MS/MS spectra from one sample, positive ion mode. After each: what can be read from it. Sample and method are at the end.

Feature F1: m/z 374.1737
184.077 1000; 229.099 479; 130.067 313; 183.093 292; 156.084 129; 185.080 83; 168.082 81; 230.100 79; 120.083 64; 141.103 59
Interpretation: Candidate ion formulas, none certain: C16H28N3O5S+ (100% of fragment height). Elutes at 239 s.

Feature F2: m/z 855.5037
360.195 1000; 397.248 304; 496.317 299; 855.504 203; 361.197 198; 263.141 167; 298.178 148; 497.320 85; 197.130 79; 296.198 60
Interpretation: Tentative composition C43H67N8O10+. This scan alone may not settle the call. Estimated probability 0.68. Elutes at 240 s.
Possible structures for C43H66N8O10 [M+H]+ (probability): CC(C)C(NC(=O)C(NC(=O)C1CCCN1C(=O)C(N)C(C)O)C(C)C)C(=O)NC(C(=O)N1CCCC1C(=O)N1CCCC1C(=O)NC(Cc1ccccc1)C(=O)O)C(C)C 0.10 | something else 0.90
Peaks: m/z 855.504 precursor | m/z 197.130 C10H17N2O2+

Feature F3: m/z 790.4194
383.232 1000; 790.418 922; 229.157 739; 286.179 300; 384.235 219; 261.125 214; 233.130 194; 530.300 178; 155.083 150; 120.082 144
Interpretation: Tentatively CCC(C)C(NC(=O)C1CCCN1C(=O)CNC(=O)C1CCCN1C(=O)C(Cc1ccccc1)NC(=O)C1CCCN1C(=O)C(N)Cc1ccc(O)cc1)C(=O)O or a related isomer (C41H55N7O9, [M+H]+). This scan alone may not settle the call. Estimated probability 0.59. Elutes at 241 s.
Possible structures for C41H55N7O9 [M+H]+ (probability): CCC(C)C(NC(=O)C1CCCN1C(=O)CNC(=O)C1CCCN1C(=O)C(Cc1ccccc1)NC(=O)C1CCCN1C(=O)C(N)Cc1ccc(O)cc1)C(=O)O 0.59 | something else 0.41
Peaks: m/z 790.418 precursor | m/z 155.083 C7H11N2O2+ | m/z 120.082 C8H10N+

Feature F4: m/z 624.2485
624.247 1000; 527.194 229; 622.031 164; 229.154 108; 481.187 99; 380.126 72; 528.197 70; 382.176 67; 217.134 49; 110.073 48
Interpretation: C29H39N5NaO7S+; most likely C29H39N5O7S as [M+Na]+. No structure assigned. This scan alone may not settle the call. Estimated probability 0.90. Elutes at 244 s.

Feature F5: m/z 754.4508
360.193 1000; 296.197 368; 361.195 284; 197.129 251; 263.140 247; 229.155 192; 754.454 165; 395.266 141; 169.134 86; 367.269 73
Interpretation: C39H60N7O8+; most likely C39H59N7O8 as [M+H]+. No structure assigned. Estimated probability 0.87. Elutes at 244 s.
Possible structures for C39H59N7O8 [M+H]+ (probability): CC(C)C(N)C(=O)N1CCCC1C(=O)NC(C(=O)NC(C(=O)N1CCCC1C(=O)N1CCCC1C(=O)NC(Cc1ccccc1)C(=O)O)C(C)C)C(C)C (in silico) 0.12 | something else 0.88
Peaks: m/z 754.454 precursor | m/z 296.197 C15H26N3O3+ | m/z 263.140 C14H19N2O3+ | m/z 229.155 C11H21N2O3+ | m/z 197.129 C10H17N2O2+ | m/z 169.134 C9H17N2O+

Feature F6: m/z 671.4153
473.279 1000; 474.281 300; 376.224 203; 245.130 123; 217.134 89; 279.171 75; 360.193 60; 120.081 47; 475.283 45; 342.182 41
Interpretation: Tentatively CC(C)CC(NC(=O)C(Cc1ccccc1)NC(=O)C1CCCN1C(=O)C1CCCN1C(=O)C(NC(=O)C(N)C(C)C)C(C)C)C(=O)O or a related isomer (C35H54N6O7, [M+H]+). Estimated probability 0.58. Elutes at 246 s.
Possible structures for C35H54N6O7 [M+H]+ (probability): CC(C)CC(NC(=O)C(Cc1ccccc1)NC(=O)C1CCCN1C(=O)C1CCCN1C(=O)C(NC(=O)C(N)C(C)C)C(C)C)C(=O)O 0.58 | CCC(C)C(NC(=O)C(Cc1ccccc1)NC(=O)C1CCCN1C(=O)C1CCCN1C(=O)C(NC(=O)C(N)C(C)C)C(C)C)C(=O)O (in silico) 0.05 | something else 0.37
Peaks: m/z 473.279 C25H37N4O5+ (loss of C10H18N2O2) | m/z 245.130 C14H17N2O2+ | m/z 217.134 C13H17N2O+ | m/z 120.081 C8H10N+

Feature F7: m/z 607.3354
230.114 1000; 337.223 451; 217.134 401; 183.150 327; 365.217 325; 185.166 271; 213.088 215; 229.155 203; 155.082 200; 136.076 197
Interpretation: No confident match or formula. Elutes at 247 s.

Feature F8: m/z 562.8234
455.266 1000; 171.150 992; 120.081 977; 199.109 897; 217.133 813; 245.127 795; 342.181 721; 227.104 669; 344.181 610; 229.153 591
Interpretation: Not annotated. Elutes at 250 s.

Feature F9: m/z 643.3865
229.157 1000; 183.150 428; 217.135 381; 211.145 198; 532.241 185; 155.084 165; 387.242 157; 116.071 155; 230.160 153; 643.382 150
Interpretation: C33H51N6O7+; most likely C33H50N6O7 as [M+H]+. No structure assigned. This scan alone may not settle the call. Estimated probability 0.77. Elutes at 252 s.
Peaks: m/z 643.382 precursor | m/z 217.135 C13H17N2O+ | m/z 211.145 C11H19N2O2+ | m/z 183.150 C10H19N2O+ | m/z 155.084 C12H11+ | m/z 116.071 C5H10NO2+

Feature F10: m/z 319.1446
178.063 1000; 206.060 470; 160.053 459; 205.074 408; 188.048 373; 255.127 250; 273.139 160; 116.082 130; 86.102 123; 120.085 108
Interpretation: Mass differences fit CH2O2 to 273.139, CH2O2 + H2O to 255.127. Elutes at 253 s.

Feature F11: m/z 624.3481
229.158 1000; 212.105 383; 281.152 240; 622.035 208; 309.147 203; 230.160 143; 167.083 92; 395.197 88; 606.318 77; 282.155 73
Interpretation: Candidate ion formulas, none certain: C31H50N3O10+ (90% of fragment height). Elutes at 254 s.

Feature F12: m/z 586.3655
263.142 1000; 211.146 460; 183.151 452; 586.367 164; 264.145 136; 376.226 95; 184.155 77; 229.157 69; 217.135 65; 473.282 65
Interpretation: C31H48N5O6+; most likely C31H47N5O6 as [M+H]+. No structure assigned. This scan alone may not settle the call. Estimated probability 0.89. Elutes at 254 s.
Peaks: m/z 473.282 C30H37N2O3+ (loss of CH11N3O3) | m/z 217.135 C13H17N2O+ | m/z 183.151 C10H19N2O+

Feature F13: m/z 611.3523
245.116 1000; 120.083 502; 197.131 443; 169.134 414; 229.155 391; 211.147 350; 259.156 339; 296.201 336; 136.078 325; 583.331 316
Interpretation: Unassigned. Elutes at 255 s.

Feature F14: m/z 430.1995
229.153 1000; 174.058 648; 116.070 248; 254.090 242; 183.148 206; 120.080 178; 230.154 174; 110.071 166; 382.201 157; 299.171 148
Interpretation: Tentative composition C19H32N3O6S+. Likely class: Carboxylic acids and derivatives. This scan alone may not settle the call. Estimated probability 0.72. Elutes at 256 s.
Peaks: m/z 299.171 C16H27O3S+ (loss of C3H5N3O3) | m/z 229.153 C11H21N2O3+ | m/z 183.148 C10H19N2O+ | m/z 174.058 C7H12NO2S+ | m/z 120.080 C8H10N+ | m/z 116.070 C5H10NO2+ | m/z 110.071 C5H8N3+

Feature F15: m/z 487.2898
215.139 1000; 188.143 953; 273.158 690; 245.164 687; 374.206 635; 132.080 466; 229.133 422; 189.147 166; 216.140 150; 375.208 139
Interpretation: C26H39N4O5+; most likely C26H38N4O5 as [M+H]+. No structure assigned. Estimated probability 0.76. Elutes at 256 s.
Peaks: m/z 374.206 C20H28N3O4+ (loss of C6H11NO) | m/z 229.133 C14H17N2O+ | m/z 215.139 C10H19N2O3+ | m/z 188.143 C13H18N+ | m/z 132.080 C9H10N+

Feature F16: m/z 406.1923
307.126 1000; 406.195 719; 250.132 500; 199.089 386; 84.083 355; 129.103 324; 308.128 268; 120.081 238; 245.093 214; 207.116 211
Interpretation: Unknown. Elutes at 257 s.

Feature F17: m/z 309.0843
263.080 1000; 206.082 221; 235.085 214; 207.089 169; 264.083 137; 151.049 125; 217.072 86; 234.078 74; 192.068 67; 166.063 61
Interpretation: Tentative composition C17H13N2O4+. Estimated probability 0.52. Elutes at 258 s.
Possible structures for C17H12N2O4 [M+H]+ (probability): Flazin, O=C(O)c1cc2c([nH]c3ccccc32)c(-c2ccc(CO)o2)n1 0.50 | something else 0.50
Peaks: m/z 263.080 C16H11N2O2+ (loss of CH2O2) | m/z 235.085 C15H11N2O+ (loss of C2H2O3) | m/z 151.049 C7H7N2O2+ (loss of C10H6O2)

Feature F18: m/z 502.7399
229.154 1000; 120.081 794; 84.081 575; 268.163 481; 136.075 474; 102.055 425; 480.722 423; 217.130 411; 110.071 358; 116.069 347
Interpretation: Small ions: 102.055 C4H8NO2+, 84.081 C5H10N+. Commonly read as 84.081 (lysine or pipecolate immonium), though other structures fit. Elutes at 260 s.

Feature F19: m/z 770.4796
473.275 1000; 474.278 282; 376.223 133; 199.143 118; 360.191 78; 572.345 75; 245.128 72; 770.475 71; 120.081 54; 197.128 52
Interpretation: C40H64N7O8+; most likely C40H63N7O8 as [M+H]+. No structure assigned. Likely class: Polypeptides. This scan alone may not settle the call. Estimated probability 0.88. Elutes at 261 s.
Possible structures for C40H63N7O8 [M+H]+ (probability): CC(C)CC(NC(=O)C(Cc1ccccc1)NC(=O)C1CCCN1C(=O)C1CCCN1C(=O)C(NC(=O)C(NC(=O)C(N)C(C)C)C(C)C)C(C)C)C(=O)O (in silico) 0.13 | something else 0.87
Peaks: m/z 770.475 precursor | m/z 245.128 C14H17N2O2+ | m/z 199.143 C10H19N2O2+ | m/z 197.128 C10H17N2O2+ | m/z 120.081 C8H10N+

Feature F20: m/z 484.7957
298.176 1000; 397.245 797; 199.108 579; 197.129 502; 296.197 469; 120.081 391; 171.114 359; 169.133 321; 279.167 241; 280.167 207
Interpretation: No confident match or formula. Elutes at 265 s.

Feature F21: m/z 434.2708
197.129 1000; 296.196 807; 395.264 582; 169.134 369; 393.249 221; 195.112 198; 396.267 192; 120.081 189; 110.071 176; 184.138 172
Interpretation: Unassigned. Elutes at 267 s.

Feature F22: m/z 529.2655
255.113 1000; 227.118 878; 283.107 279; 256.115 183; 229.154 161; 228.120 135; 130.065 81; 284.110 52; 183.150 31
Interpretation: Tentative composition C27H37N4O7+. This ion alone may not settle the call. Estimated probability 0.81. Elutes at 271 s.
Peaks: m/z 255.113 C15H15N2O2+ | m/z 229.154 C11H21N2O3+ | m/z 227.118 C14H15N2O+ | m/z 130.065 C9H8N+

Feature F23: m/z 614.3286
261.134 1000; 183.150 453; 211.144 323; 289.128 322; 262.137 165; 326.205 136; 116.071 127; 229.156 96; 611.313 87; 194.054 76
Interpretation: Tentative composition C30H44N7O7+. Estimated probability 0.57. Elutes at 271 s.
Peaks: m/z 211.144 C11H19N2O2+ | m/z 183.150 C10H19N2O+ | m/z 116.071 C5H10NO2+

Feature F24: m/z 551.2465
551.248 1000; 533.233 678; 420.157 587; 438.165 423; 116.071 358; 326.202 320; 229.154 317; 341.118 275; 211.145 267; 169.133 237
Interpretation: C27H36N4NaO7+; most likely C27H36N4O7 as [M+Na]+. No structure assigned. This scan alone may not settle the call. Estimated probability 0.79. Elutes at 273 s.
Peaks: m/z 551.248 precursor | m/z 533.233 C27H34N4NaO6+ (loss of H2O) | m/z 116.071 C5H10NO2+

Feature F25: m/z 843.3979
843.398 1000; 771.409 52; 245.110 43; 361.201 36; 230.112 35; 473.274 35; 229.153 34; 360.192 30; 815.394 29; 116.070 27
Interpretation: Tentative composition C41H56N8NaO10+. This ion alone may not settle the call. Estimated probability 0.73. Elutes at 274 s.
Peaks: m/z 843.398 precursor | m/z 116.070 C5H10NO2+

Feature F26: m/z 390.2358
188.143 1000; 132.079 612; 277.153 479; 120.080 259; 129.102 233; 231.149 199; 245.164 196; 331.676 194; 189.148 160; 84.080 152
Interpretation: Tentative composition C21H32N3O4+. This scan alone may not settle the call. Estimated probability 0.76. Elutes at 275 s.
Peaks: m/z 277.153 C15H21N2O3+ (loss of C6H11NO) | m/z 245.164 C15H21N2O+ (loss of C6H11NO3) | m/z 231.149 C14H19N2O+ (loss of C7H13NO3) | m/z 188.143 C13H18N+ | m/z 132.079 C9H10N+ | m/z 129.102 C6H13N2O+ | m/z 120.080 C8H10N+ | m/z 84.080 C5H10N+

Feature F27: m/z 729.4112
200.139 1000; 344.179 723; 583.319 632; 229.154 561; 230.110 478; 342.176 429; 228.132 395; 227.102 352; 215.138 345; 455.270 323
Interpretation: No confident match or formula. Elutes at 275 s.

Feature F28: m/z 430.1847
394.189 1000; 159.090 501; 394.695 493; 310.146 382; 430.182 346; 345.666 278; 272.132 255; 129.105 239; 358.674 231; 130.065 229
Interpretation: Unknown. Elutes at 277 s.

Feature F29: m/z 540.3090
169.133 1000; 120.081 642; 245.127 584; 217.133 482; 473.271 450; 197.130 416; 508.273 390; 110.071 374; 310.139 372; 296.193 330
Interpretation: Unknown. Elutes at 283 s.

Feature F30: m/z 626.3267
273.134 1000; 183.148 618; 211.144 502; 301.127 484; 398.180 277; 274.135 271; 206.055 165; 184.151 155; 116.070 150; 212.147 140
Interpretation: C31H44N7O7+; most likely C31H43N7O7 as [M+H]+. No structure assigned. Estimated probability 0.82. Elutes at 285 s.
Peaks: m/z 211.144 C11H19N2O2+ | m/z 206.055 C9H8N3O3+ | m/z 183.148 C10H19N2O+ | m/z 116.070 C5H10NO2+

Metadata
Source given for the study: environmental samples
MS platform: maXis
Preparation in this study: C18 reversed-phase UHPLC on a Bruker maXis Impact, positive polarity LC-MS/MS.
Setting: cave
Material: bacterial isolate
Title: Cave Bacteria Metabolic Profiling
Tags: Cave Bacteria
